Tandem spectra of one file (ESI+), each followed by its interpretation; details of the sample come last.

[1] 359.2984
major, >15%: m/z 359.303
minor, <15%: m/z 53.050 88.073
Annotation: Best ion formula, uncertain: C21H40N2NaO+. Another ion of the same compound would help confirm this. It comes off at 2.9 min.

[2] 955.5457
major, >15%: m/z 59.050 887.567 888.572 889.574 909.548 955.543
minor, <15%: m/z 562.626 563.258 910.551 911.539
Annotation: Mass differences fit CH2O2 to 909.548. Small ions: 59.050 C3H7O+. It comes off at 3.1 min.

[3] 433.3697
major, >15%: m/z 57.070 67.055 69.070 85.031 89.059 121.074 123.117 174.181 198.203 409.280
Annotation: Small ions: 123.117 C9H15+, 89.059 C4H9O2+, 69.070 C5H9+, 67.055 C5H7+, 57.070 C4H9+. Often a marker: 89.059 (polyethylene glycol unit); isomers are possible. It comes off at 3.4 min.

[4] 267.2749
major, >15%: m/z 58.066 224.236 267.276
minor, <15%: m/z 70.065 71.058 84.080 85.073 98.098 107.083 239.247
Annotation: Small ions: 58.066 C3H8N+. It comes off at 3.5 min.

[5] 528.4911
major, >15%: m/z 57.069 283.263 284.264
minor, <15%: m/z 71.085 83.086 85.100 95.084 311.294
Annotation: Small ions: 85.100 C6H13+, 83.086 C6H11+, 71.085 C5H11+, 57.069 C4H9+. It comes off at 3.5 min.

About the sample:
Organism: Antarctic bacteria
MS platform: Agilent QTOF
Sample metadata: treatment: sodium nitroprusside (SNP); medium: R2YE
Project: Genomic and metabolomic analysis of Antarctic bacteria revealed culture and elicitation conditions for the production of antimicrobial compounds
